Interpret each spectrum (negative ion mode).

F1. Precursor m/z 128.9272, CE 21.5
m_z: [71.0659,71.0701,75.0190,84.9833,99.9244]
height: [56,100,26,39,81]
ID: Reads as inorganic or metal-containing ion. This scan alone may not settle the call. Estimated probability 0.78. The spectrum may be mixed. RT 534 s.

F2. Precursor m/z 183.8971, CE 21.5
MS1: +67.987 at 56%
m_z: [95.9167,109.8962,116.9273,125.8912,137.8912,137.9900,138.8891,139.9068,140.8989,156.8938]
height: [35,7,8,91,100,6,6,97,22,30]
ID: Reads as inorganic or metal-containing ion. Estimated probability 0.80. RT 578 s.

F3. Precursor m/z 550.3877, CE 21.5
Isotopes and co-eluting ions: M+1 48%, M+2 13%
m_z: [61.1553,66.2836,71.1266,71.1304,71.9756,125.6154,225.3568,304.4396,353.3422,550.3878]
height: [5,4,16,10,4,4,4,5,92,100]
ion: [null,null,null,null,null,null,null,null,"C23H45O2-","C28H57NO7P- precursor"]
ID: Probably LPE 23:0, C28H58NO7P, as [M-H]-. This scan alone may not settle the call. Estimated probability 0.80. RT 554 s.

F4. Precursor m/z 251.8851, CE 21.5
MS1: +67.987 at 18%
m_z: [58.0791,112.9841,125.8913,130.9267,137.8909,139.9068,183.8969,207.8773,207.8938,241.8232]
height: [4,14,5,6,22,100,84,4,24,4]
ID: Reads as inorganic or metal-containing ion. Estimated probability 0.80. RT 580 s.

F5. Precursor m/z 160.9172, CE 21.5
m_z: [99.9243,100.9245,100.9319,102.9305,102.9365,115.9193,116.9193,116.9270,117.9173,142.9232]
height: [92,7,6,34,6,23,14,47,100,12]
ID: Reads as inorganic or metal-containing ion. Estimated probability 0.80. The spectrum may be mixed. RT 530 s.

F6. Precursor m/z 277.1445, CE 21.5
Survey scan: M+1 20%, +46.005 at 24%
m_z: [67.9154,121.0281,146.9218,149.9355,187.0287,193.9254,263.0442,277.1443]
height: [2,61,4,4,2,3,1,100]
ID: Tentative composition C16H21O4-. This scan alone may not settle the call. RT 581 s.

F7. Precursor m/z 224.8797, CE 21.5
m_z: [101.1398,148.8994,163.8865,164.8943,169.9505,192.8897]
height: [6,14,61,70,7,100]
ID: Reads as inorganic or metal-containing ion. Estimated probability 0.80. RT 528 s.

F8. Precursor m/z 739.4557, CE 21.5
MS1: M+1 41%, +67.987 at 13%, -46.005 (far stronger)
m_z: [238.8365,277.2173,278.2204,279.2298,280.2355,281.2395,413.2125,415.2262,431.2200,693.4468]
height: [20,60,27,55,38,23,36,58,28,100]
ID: The ion is C40H68O10P-. RT 641 s.

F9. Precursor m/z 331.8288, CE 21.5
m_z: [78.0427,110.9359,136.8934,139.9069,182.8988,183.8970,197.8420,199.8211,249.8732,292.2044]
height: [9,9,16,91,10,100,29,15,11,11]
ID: Reads as inorganic or metal-containing ion. Estimated probability 0.80. RT 582 s.

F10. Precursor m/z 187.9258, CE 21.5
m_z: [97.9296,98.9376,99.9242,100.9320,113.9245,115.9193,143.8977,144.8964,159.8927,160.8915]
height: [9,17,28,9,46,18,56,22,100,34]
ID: Reads as inorganic or metal-containing ion. Estimated probability 0.80. The spectrum may be mixed. RT 533 s.

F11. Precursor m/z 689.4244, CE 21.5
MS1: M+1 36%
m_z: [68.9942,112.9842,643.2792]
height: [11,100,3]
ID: Tentative composition C37H62NaO10-. This ion alone may not settle the call. RT 576 s.

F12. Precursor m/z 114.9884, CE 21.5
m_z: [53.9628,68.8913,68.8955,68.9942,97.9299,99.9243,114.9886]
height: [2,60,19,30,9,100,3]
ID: Reads as inorganic or metal-containing ion. Estimated probability 0.65. The spectrum may be mixed. RT 553 s.

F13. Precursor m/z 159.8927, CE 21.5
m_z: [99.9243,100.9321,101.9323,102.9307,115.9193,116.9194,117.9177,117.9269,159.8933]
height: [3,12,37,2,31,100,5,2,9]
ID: Reads as inorganic or metal-containing ion. Estimated probability 0.80. The spectrum may be mixed. RT 584 s.

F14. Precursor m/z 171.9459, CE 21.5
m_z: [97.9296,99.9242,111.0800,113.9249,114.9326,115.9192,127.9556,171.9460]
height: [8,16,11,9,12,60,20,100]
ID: Reads as inorganic or metal-containing ion. Estimated probability 0.80. RT 578 s.

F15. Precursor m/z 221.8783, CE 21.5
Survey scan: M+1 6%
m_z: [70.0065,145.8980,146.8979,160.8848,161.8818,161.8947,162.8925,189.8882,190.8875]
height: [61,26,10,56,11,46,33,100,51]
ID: Reads as inorganic or metal-containing ion. Estimated probability 0.80. RT 590 s.

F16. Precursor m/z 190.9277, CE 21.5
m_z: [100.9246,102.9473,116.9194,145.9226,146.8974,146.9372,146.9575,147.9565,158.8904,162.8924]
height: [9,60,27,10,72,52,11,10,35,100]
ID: Reads as inorganic or metal-containing ion. Estimated probability 0.80. The spectrum may be mixed. RT 586 s.

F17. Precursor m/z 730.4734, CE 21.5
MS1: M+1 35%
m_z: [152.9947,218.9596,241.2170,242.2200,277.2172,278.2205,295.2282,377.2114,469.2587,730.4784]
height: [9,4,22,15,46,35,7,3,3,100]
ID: Tentative composition C39H70O10P-. RT 584 s.

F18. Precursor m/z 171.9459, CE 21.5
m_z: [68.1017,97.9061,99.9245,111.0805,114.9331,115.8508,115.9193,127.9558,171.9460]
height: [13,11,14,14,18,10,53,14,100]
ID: Reads as inorganic or metal-containing ion. Estimated probability 0.80. RT 536 s.

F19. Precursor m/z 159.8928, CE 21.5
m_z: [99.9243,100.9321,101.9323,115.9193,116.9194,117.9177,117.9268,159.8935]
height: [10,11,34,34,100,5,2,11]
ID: Reads as inorganic or metal-containing ion. Estimated probability 0.80. The spectrum may be mixed. RT 536 s.

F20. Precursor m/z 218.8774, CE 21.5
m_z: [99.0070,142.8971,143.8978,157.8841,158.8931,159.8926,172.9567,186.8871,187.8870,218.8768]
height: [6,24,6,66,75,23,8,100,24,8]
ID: Reads as inorganic or metal-containing ion. Estimated probability 0.80. RT 586 s.

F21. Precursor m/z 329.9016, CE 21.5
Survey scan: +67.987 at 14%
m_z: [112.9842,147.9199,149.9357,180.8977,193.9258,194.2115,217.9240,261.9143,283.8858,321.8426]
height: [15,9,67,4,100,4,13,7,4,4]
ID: Reads as inorganic or metal-containing ion. Estimated probability 0.80. RT 584 s.

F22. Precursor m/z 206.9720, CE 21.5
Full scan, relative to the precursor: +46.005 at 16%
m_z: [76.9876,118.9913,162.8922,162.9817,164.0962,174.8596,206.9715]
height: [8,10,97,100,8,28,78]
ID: Reads as inorganic or metal-containing ion. Estimated probability 0.80. RT 528 s.

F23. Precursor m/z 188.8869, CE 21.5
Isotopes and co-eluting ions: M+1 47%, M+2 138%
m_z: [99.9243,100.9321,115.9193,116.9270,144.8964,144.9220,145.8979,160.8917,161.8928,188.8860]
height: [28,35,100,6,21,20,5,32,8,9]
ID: Reads as inorganic or metal-containing ion. Estimated probability 0.80. RT 535 s.

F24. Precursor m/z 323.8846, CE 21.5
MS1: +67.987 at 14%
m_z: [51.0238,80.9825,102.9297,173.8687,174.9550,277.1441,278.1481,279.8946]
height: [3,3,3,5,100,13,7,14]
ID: Reads as inorganic or metal-containing ion. Estimated probability 0.65. RT 586 s.

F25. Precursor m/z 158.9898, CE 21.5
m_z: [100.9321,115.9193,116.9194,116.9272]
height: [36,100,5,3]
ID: Reads as inorganic or metal-containing ion. Estimated probability 0.80. The spectrum may be mixed. RT 642 s.

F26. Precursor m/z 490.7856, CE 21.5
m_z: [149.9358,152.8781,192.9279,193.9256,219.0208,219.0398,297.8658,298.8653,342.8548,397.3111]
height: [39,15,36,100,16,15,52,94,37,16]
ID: Reads as inorganic or metal-containing ion. Estimated probability 0.80. RT 582 s.

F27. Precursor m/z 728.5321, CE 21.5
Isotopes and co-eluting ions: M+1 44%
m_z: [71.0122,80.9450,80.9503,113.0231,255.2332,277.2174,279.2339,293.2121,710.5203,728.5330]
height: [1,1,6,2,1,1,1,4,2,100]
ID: Tentative composition C40H74NO10-. RT 580 s.

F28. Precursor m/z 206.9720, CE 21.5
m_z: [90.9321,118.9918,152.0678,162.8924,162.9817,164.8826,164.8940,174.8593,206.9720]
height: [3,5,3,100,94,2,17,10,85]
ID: Reads as inorganic or metal-containing ion. Estimated probability 0.80. RT 578 s.

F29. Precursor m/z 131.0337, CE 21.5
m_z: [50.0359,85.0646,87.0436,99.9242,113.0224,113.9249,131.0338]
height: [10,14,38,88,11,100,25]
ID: Losses from the precursor: CO2 to 87.0436. The spectrum may be mixed. RT 596 s.

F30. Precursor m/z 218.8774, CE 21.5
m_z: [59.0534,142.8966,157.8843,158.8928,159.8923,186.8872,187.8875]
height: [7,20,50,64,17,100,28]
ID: Reads as inorganic or metal-containing ion. Estimated probability 0.80. RT 528 s.

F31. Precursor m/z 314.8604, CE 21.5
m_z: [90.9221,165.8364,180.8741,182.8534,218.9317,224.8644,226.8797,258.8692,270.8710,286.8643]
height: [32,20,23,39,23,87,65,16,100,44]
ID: Reads as inorganic or metal-containing ion. Estimated probability 0.80. RT 584 s.

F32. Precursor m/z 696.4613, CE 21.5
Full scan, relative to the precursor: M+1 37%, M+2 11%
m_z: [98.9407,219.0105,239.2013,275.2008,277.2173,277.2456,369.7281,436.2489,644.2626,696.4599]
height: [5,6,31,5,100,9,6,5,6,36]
ion: [null,null,"C15H27O2-","C18H27O2-","C18H29O2-",null,null,null,null,"C38H67NO8P- precursor"]
ID: Tentative composition C38H67NO8P-. RT 606 s.

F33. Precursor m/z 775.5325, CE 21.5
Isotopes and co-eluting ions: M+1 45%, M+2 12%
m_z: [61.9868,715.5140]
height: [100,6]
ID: Tentative composition C41H77NO10P-. What was isolated is the M+1 isotope of that ion. RT 670 s.

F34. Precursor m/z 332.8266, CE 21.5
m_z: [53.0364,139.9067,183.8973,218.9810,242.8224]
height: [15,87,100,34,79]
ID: Reads as inorganic or metal-containing ion. Estimated probability 0.80. RT 530 s.

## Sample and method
Sample origin: Solanum lycopersicum
MS platform: Thermo Q Exactive Plus Orbitrap
Preparation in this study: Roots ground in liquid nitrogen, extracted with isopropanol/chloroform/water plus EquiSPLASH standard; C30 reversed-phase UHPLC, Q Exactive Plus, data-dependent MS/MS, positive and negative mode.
Study design: Lipidome of tomato roots under hypoxia (48 h waterlogging) compared with control plants, analysed by reversed-phase LC-MS/MS. Nine biological replicates per condition, each injected as technical replicates in two polarity runs.
This injection: method: C30 reversed phase, negative mode; extract: isopropanol/chloroform/methanol lipid extraction; material: roots; treatment: hypoxia (48 h waterlogging); strain: Moneymaker
Title: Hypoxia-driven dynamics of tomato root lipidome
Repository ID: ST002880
